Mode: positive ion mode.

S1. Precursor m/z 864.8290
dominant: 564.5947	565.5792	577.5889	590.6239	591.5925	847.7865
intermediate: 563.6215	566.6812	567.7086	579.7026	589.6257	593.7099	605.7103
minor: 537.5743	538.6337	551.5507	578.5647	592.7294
Ion formula probably C55H108NO5+. The selected precursor is its M+2 isotope peak. Observed at 4353 s.

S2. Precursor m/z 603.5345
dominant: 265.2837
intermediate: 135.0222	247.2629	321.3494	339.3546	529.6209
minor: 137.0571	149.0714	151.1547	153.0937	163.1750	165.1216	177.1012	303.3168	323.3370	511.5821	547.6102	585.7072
Ion formula probably C39H71O4+. Observed at 4316 s.

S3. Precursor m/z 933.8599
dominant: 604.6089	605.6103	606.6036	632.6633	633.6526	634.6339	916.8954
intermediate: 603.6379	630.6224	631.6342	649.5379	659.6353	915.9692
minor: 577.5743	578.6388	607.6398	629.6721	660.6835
Ion formula probably C58H113N2O6+. A better scan would help confirm this. Observed at 4321 s.

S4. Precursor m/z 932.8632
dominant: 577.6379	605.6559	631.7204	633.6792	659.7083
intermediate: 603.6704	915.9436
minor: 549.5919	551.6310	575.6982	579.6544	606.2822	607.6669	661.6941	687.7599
Ion formula probably C59H114NO6+. Observed at 4356 s.

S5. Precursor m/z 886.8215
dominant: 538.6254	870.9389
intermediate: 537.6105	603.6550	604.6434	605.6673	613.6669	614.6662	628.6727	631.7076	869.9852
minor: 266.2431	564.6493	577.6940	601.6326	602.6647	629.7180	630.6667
Ion formula probably C57H108NO5+. A better scan would help confirm this. Observed at 4329 s.

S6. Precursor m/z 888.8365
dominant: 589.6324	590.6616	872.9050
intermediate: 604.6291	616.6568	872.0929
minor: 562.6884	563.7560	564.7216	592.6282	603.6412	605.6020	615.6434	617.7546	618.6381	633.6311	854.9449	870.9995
Ion formula probably C57H110NO5+. Observed at 4345 s.

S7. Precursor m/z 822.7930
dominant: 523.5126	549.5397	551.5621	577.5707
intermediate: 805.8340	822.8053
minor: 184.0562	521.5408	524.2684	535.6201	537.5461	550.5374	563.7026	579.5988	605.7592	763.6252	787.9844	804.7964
Ion formula probably C52H104NO5+. A better scan would help confirm this. Much of the strong signal is not assigned to this ion. Observed at 4326 s.

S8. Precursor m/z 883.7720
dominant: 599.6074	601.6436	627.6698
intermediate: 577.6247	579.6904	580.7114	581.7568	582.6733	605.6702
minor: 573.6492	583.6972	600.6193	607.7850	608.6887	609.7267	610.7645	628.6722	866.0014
Composition C55H104NaO6+; not identified further. A better scan would help confirm this. Observed at 4319 s.

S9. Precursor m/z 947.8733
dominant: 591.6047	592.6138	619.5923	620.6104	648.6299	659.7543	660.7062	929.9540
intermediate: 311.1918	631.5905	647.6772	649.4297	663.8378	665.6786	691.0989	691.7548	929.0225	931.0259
Ion formula probably C59H115N2O6+. Another ion of the same compound would help confirm this. Confidence 0.56. Observed at 4356 s.
Peaks: m/z 631.5905 C41H77NO3+•; m/z 648.6299 C42H82NO3+; m/z 665.6786 C44H89O3+

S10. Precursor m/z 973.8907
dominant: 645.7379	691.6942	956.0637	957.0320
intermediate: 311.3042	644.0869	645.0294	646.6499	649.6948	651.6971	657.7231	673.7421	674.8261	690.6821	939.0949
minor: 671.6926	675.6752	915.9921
Ion formula probably C61H117N2O6+. Another ion of the same compound would help confirm this. Observed at 4358 s.

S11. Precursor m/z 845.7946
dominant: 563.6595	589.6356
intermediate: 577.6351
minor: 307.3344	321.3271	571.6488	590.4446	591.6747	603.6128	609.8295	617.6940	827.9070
Ion formula probably C55H105O5+. A better scan would help confirm this. Much of the strong signal is not assigned to this ion. Observed at 4342 s.

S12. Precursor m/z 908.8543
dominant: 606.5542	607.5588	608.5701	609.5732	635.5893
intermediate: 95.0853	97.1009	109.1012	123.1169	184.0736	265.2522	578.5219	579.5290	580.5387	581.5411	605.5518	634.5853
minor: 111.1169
Composition C57H112NO6+; not identified further. The selected precursor is its M+2 isotope peak. Observed at 4351 s.

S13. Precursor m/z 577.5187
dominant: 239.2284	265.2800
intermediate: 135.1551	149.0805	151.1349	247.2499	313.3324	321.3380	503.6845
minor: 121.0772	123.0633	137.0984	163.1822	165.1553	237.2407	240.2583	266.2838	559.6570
Composition C37H69O4+; not identified further. A better scan would help confirm this. Observed at 4352 s.

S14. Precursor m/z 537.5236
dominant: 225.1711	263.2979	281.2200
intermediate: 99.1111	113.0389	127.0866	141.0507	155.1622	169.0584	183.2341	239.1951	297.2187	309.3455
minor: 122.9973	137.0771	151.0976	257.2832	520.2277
Small ions: 151.0976 C7H11N4+, 127.0866 C6H11N2O+, 113.0389 C9H5+. Formula: undetermined. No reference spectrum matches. Observed at 4343 s.

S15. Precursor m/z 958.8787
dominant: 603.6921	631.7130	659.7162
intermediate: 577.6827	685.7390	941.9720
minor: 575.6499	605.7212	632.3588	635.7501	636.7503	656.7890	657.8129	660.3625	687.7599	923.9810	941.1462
Ion formula probably C61H116NO6+. A better scan would help confirm this. Observed at 4348 s.

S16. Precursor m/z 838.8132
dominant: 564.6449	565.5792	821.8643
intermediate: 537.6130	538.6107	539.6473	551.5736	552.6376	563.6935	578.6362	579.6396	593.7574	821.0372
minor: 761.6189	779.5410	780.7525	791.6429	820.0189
Ion formula probably C53H106NO5+. The selected precursor is its M+2 isotope peak. Observed at 4339 s.

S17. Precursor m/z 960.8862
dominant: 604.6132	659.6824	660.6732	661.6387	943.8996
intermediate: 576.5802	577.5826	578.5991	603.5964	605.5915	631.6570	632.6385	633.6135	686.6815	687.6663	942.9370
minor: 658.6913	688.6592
Composition C61H116NO6+; not identified further. The selected precursor is its M+2 isotope peak. Observed at 4353 s.

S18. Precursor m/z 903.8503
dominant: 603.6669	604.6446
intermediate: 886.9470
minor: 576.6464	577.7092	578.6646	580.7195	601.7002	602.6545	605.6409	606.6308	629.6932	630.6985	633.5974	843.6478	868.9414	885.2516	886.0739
Ion formula probably C57H111N2O5+. Another ion of the same compound would help confirm this. Observed at 4344 s.

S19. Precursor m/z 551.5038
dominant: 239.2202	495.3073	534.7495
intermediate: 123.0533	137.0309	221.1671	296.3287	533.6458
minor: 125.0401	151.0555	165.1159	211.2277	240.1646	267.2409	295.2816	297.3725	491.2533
Composition C35H67O4+; not identified further. A better scan would help confirm this. Observed at 4334 s.

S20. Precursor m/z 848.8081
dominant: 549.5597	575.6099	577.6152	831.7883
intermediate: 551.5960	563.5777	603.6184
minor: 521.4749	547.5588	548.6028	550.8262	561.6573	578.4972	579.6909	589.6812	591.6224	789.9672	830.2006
Ion formula probably C54H106NO5+. A better scan would help confirm this. Confidence 0.77. Observed at 4330 s.
Peaks: m/z 549.5597 C37H73O2+; m/z 563.5777 C38H75O2+

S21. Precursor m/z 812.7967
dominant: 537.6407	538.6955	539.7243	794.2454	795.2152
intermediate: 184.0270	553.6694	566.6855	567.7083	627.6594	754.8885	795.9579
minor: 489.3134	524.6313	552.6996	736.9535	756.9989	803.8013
Ion formula probably C51H104NO5+. The selected precursor is its M+2 isotope peak. Observed at 4350 s.

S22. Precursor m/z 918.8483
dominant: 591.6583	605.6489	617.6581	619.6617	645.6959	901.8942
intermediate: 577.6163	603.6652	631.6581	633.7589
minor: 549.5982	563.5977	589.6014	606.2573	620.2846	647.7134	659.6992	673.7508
Ion formula probably C58H112NO6+. Confidence 0.80. Observed at 4333 s.
Peaks: m/z 617.6581 C43H85O+

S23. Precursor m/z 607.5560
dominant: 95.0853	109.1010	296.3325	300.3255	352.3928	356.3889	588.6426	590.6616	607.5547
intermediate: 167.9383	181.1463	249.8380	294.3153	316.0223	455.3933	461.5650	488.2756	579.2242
Ion formula probably C39H73O4+. The selected precursor is its M+2 isotope peak. Observed at 4321 s.

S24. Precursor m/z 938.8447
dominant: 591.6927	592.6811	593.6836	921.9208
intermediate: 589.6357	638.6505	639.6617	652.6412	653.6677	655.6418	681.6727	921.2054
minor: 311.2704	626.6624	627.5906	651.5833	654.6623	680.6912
Ion formula probably C61H110NO5+. The selected precursor is its M+2 isotope peak. Observed at 4325 s.

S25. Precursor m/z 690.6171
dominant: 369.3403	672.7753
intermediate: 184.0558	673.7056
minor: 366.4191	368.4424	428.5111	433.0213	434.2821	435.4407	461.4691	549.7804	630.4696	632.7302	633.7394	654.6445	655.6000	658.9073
Ion formula probably C47H80NO2+. A better scan would help confirm this. Confidence 0.72. Observed at 4331 s.
Peaks: m/z 369.3403 C26H43N+•

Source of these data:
Organism: Homo sapiens
Instrument: LTQ Orbitrap Velos
Study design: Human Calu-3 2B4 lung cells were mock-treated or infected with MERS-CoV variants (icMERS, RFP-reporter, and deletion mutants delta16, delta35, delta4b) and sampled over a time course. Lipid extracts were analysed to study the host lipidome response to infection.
Treatment: MERS-CoV delta16 mutant infection
Method: lipidomics, positive mode
Material: Calu-3 2B4 cells
Time: 18 hours
Data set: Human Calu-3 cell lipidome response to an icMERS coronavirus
